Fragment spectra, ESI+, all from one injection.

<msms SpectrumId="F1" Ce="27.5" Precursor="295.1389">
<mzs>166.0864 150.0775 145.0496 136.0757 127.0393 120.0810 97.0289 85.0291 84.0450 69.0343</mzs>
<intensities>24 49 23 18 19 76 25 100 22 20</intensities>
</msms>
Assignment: Small ions: 150.0775 C6H8N5+, 136.0757 C8H10NO+, 120.0810 C8H10N+, 85.0291 C4H5O2+, 84.0450 C4H6NO+.

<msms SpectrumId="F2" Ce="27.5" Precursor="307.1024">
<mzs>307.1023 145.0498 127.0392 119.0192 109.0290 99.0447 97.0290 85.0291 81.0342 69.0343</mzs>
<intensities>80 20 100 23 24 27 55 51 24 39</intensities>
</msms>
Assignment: Mass differences fit C6H10O5 to 145.0498, C6H12O6 to 127.0392. Small ions: 145.0498 C6H9O4+, 127.0392 C6H7O3+, 109.0290 C6H5O2+, 99.0447 C5H7O2+, 97.0290 C5H5O2+, 85.0291 C4H5O2+, 81.0342 C5H5O+.

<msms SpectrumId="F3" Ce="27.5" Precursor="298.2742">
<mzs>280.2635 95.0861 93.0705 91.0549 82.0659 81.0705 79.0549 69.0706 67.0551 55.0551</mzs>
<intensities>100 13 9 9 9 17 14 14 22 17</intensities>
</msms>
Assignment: Tentatively the lipid SPB 18:2;O2 (C18H35NO2, [M+H]+). (p = 0.51).
Annotated peaks: 55.0551 = C4H7+; 67.0551 = C5H7+; 69.0706 = C5H9+; 79.0549 = C6H7+; 81.0705 = C6H9+; 82.0659 = C5H8N+; 91.0549 = C7H7+; 93.0705 = C7H9+; 95.0861 = C7H11+; 280.2635 = C18H34NO+ (loss of H2O)

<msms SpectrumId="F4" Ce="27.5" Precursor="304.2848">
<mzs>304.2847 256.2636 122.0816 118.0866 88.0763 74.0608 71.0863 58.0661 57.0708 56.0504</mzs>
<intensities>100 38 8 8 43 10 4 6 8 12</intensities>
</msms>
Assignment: Tentatively N,N-bis(2-hydroxyethyl)tridecan-1-amine oxide, CCCCCCCCCCCCC[N+]([O-])(CCO)CCO or a related isomer (C17H37NO3, [M+H]+). (p = 0.54).
Ranked candidates for C17H37NO3 [M+H]+: N,N-bis(2-hydroxyethyl)tridecan-1-amine oxide, CCCCCCCCCCCCC[N+]([O-])(CCO)CCO 54%; none of these 46%
Annotated peaks: 56.0504 = C3H6N+; 57.0708 = C4H9+; 58.0661 = C3H8N+; 71.0863 = C5H11+; 74.0608 = C3H8NO+; 88.0763 = C4H10NO+; 118.0866 = C5H12NO2+; 122.0816 = C4H12NO3+; 256.2636 = C16H34NO+ (loss of CH4O2); 304.2847 = precursor

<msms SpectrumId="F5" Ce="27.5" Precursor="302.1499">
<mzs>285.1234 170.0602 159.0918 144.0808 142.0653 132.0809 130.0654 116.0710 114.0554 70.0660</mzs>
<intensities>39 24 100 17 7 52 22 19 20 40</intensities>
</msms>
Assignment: [M+H]+ of C16H19N3O3; probably trp-pro, NC(Cc1c[nH]c2ccccc12)C(=O)N1CCCC1C(=O)O or a near isomer. Likely class: Carboxylic acids and derivatives. (p = 0.83).
Ranked candidates for C16H19N3O3 [M+H]+: trp-pro, NC(Cc1c[nH]c2ccccc12)C(=O)N1CCCC1C(=O)O 83%; none of these 17%
Annotated peaks: 70.0660 = C4H8N+; 114.0554 = C5H8NO2+; 116.0710 = C5H10NO2+; 130.0654 = C9H8N+; 132.0809 = C9H10N+; 142.0653 = C10H8N+; 144.0808 = C10H10N+; 159.0918 = C10H11N2+; 170.0602 = C11H8NO+; 285.1234 = C16H17N2O3+ (loss of NH3)

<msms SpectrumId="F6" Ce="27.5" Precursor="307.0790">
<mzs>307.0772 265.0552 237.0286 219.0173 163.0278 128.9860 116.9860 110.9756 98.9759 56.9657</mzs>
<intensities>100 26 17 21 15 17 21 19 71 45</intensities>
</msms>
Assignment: Reads as calcium adduct ion (CaC7H20N2O7Na+). (p = 0.51).

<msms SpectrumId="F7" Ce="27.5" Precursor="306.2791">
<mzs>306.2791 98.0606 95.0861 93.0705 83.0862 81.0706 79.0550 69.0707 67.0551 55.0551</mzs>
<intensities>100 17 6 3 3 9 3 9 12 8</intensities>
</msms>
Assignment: Likely formula C20H35NO ([M+H]+, ion C20H36NO+). (p = 0.72).
Ranked candidates for C20H35NO [M+H]+: 2-[(8Z,11Z)-heptadeca-8,11-dienyl]-4,5-dihydro-1,3-oxazole, CCCCCC=CCC=CCCCCCCCC1=NCCO1 49%; none of these 51%
Annotated peaks: 55.0551 = C4H7+; 67.0551 = C5H7+; 69.0707 = C5H9+; 79.0550 = C6H7+; 81.0706 = C6H9+; 83.0862 = C6H11+; 93.0705 = C7H9+; 95.0861 = C7H11+; 98.0606 = C5H8NO+; 306.2791 = precursor

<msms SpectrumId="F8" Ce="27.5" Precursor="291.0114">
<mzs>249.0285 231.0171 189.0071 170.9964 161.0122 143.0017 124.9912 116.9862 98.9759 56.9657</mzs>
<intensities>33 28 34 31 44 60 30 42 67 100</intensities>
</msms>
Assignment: Unknown.

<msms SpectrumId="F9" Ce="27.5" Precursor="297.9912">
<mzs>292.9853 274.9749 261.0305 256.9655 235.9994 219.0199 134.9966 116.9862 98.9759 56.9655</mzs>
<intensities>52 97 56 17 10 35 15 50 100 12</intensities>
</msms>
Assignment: Likely inorganic or metal-containing ion. (p = 0.80).

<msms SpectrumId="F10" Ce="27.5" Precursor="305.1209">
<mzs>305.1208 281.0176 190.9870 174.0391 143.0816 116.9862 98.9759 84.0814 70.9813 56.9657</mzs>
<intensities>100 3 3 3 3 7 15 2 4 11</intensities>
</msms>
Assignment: Reads as calcium adduct ion (CaC11H25N2O3S+). (p = 0.52).

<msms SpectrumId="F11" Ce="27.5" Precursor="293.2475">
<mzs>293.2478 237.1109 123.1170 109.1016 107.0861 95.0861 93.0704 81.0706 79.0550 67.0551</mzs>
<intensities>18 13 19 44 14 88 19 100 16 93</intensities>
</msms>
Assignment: Tentatively the lipid FA 18:3 methyl ester (C19H32O2, [M+H]+). (p = 0.59).
Annotated peaks: 67.0551 = C5H7+; 79.0550 = C6H7+; 81.0706 = C6H9+; 93.0704 = C7H9+; 95.0861 = C7H11+; 107.0861 = C8H11+; 109.1016 = C8H13+; 123.1170 = C9H15+; 293.2478 = precursor

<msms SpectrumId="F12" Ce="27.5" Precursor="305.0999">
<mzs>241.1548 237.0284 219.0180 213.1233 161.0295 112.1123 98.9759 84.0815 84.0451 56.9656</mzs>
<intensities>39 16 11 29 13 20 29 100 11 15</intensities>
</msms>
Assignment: Small ions: 112.1123 C7H14N+, 84.0815 C5H10N+, 84.0451 C4H6NO+.

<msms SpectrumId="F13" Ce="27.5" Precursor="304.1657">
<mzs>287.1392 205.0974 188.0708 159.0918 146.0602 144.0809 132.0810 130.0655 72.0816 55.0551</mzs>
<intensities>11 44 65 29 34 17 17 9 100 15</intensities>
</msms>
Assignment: [M+H]+ of C16H21N3O3; probably Val-trp, CC(C)C(N)C(=O)NC(Cc1c[nH]c2ccccc12)C(=O)O or a near isomer. (p = 0.86).
Ranked candidates for C16H21N3O3 [M+H]+: Val-trp, CC(C)C(N)C(=O)NC(Cc1c[nH]c2ccccc12)C(=O)O 86%; none of these 14%
Annotated peaks: 55.0551 = C4H7+; 72.0816 = C4H10N+; 130.0655 = C9H8N+; 132.0810 = C9H10N+; 144.0809 = C10H10N+; 146.0602 = C9H8NO+; 159.0918 = C10H11N2+; 188.0708 = C11H10NO2+; 205.0974 = C11H13N2O2+ (loss of C5H9NO); 287.1392 = C16H19N2O3+ (loss of NH3)

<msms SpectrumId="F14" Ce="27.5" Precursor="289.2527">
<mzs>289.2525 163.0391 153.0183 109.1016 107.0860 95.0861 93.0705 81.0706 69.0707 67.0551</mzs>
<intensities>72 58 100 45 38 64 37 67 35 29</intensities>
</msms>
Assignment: The ion is C20H33O+. (p = 1.00).
Annotated peaks: 67.0551 = C5H7+; 69.0707 = C5H9+; 81.0706 = C6H9+; 93.0705 = C7H9+; 95.0861 = C7H11+; 107.0860 = C8H11+; 109.1016 = C8H13+; 289.2525 = precursor

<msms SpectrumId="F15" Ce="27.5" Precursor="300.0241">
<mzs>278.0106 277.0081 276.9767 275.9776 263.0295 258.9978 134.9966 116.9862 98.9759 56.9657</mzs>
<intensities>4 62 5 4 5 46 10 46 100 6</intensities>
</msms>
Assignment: Reads as calcium adduct ion (CaC6H14NO10+). (p = 0.62).

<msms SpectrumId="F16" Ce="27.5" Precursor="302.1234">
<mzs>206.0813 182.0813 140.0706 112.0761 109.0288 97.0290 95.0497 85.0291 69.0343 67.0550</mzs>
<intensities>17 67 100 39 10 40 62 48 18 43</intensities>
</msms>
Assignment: Likely formula C13H19NO7 ([M+H]+, ion C13H20NO7+). (p = 0.86).
Ranked candidates for C13H19NO7 [M+H]+: CCC1=C(C)C(=O)N(C2OC(CO)C(O)C(O)C2O)C1=O 39%; none of these 61%
Annotated peaks: 67.0550 = C5H7+; 69.0343 = C4H5O+; 85.0291 = C4H5O2+; 95.0497 = C6H7O+; 97.0290 = C5H5O2+; 109.0288 = C6H5O2+; 112.0761 = C6H10NO+; 140.0706 = C7H10NO2+; 182.0813 = C9H12NO3+; 206.0813 = C11H12NO3+ (loss of C2H8O4)

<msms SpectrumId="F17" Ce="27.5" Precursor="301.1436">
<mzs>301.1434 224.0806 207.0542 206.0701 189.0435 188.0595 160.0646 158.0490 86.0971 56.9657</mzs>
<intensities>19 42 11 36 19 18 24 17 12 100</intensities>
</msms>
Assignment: Reads as calcium adduct ion (CaC12H25N2O4+). (p = 0.64).

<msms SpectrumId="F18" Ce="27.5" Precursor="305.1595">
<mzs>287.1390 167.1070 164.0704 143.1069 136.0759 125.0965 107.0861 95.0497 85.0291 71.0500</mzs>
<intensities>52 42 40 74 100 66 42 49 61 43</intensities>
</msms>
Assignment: Mass differences fit C6H10O5 to 143.1069, C6H12O6 to 125.0965. Small ions: 143.1069 C8H15O2+, 136.0759 C8H10NO+, 125.0965 C8H13O+, 107.0861 C8H11+, 95.0497 C6H7O+, 85.0291 C4H5O2+.

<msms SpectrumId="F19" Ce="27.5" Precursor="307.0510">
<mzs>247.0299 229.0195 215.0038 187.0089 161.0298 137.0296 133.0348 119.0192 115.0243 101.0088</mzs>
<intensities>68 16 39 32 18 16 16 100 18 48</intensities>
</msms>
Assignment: Mass differences fit C2H4O2 to 247.0299.

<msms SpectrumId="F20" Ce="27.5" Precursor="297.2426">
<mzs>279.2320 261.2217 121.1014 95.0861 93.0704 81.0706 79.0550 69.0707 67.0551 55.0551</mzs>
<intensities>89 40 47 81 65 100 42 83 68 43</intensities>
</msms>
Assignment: Probably FA 18:2;O, C18H32O3, as [M+H]+. (p = 0.86).
Annotated peaks: 55.0551 = C4H7+; 67.0551 = C5H7+; 69.0707 = C5H9+; 79.0550 = C6H7+; 81.0706 = C6H9+; 93.0704 = C7H9+; 95.0861 = C7H11+; 121.1014 = C9H13+; 261.2217 = C18H29O+ (loss of 2 H2O); 279.2320 = C18H31O2+ (loss of H2O)

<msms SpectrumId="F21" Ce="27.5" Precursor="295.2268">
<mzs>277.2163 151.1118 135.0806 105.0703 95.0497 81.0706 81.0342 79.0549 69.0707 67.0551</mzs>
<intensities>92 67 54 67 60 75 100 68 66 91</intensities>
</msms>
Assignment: Tentatively the lipid FA 18:3;O (C18H30O3, [M+H]+). (p = 0.55).
Annotated peaks: 67.0551 = C5H7+; 69.0707 = C5H9+; 79.0549 = C6H7+; 81.0342 = C5H5O+; 81.0706 = C6H9+; 95.0497 = C6H7O+; 105.0703 = C8H9+; 135.0806 = C9H11O+; 151.1118 = C10H15O+; 277.2163 = C18H29O2+ (loss of H2O)

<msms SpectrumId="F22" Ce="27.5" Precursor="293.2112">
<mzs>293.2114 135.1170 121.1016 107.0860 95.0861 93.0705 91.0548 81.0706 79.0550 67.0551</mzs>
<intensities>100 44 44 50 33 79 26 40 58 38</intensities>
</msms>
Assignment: Likely formula C18H28O3 ([M+H]+, ion C18H29O3+). (p = 0.78).
Ranked candidates for C18H28O3 [M+H]+: FA 18:4+1O, CCC=CCC1C(=O)C=CC1CCCCCCCC(=O)O 13%; none of these 87%
Annotated peaks: 67.0551 = C5H7+; 79.0550 = C6H7+; 81.0706 = C6H9+; 91.0548 = C7H7+; 93.0705 = C7H9+; 95.0861 = C7H11+; 107.0860 = C8H11+; 121.1016 = C9H13+; 135.1170 = C10H15+; 293.2114 = precursor

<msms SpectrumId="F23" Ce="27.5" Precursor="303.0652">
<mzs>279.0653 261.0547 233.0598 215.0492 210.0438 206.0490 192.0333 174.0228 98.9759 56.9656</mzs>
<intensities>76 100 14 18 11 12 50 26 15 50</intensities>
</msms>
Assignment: Reads as calcium adduct ion (CaC13H15N2O4+). (p = 0.72).

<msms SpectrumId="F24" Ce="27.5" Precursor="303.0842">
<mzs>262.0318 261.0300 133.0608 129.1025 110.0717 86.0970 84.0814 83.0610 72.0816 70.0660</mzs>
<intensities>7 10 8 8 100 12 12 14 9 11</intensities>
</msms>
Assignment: Small ions: 129.1025 C6H13N2O+, 110.0717 C5H8N3+, 86.0970 C5H12N+, 84.0814 C5H10N+, 83.0610 C4H7N2+.

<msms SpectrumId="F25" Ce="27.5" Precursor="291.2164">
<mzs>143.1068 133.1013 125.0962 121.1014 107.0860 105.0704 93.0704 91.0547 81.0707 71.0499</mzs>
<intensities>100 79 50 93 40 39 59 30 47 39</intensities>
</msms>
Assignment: Small ions: 143.1068 C8H15O2+, 107.0860 C8H11+, 105.0704 C8H9+, 93.0704 C7H9+, 91.0547 C7H7+.

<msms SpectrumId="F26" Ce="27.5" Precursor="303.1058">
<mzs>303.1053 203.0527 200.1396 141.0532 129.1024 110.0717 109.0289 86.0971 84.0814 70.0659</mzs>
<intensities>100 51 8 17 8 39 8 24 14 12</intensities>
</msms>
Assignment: Mass differences fit C6H10O5 to 141.0532. Small ions: 129.1024 C6H13N2O+, 110.0717 C5H8N3+, 109.0289 C6H5O2+, 86.0971 C5H12N+, 84.0814 C5H10N+.

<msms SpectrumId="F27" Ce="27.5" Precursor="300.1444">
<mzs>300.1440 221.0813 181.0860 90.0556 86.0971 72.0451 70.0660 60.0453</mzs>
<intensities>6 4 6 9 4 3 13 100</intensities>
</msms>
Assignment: Tentative composition C14H22NO6+. (p = 0.79).
Annotated peaks: 60.0453 = C2H6NO+; 70.0660 = C4H8N+; 90.0556 = C3H8NO2+; 181.0860 = C10H13O3+; 221.0813 = C12H13O4+ (loss of C2H9NO2); 300.1440 = precursor

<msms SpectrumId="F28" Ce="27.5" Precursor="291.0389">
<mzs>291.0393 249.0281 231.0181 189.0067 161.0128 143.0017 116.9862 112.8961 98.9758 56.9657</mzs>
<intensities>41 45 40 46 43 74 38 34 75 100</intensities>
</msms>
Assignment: Reads as calcium adduct ion (CaC9H15O8+). (p = 0.93).

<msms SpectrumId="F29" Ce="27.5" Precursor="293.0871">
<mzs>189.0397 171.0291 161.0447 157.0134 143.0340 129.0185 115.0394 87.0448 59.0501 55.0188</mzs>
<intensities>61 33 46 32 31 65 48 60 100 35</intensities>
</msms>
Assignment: Tentative composition C11H17O9+. (p = 0.85).
Annotated peaks: 55.0188 = C3H3O+; 59.0501 = C3H7O+; 87.0448 = C4H7O2+; 115.0394 = C5H7O3+; 129.0185 = C5H5O4+; 143.0340 = C6H7O4+; 157.0134 = C6H5O5+; 161.0447 = C6H9O5+; 171.0291 = C7H7O5+; 189.0397 = C7H9O6+

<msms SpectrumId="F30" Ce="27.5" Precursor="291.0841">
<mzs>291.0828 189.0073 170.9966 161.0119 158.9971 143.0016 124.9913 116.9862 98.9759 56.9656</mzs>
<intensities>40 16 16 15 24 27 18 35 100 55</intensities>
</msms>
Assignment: Reads as calcium adduct ion (CaC7H20N2O6Na+). (p = 0.65).

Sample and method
Species named by the depositors: Platycodon grandiflorus
MS platform: Q Exactive
Study: Reference metabolome of Platycodon grandiflorus, several tissues, redundant spectra removed
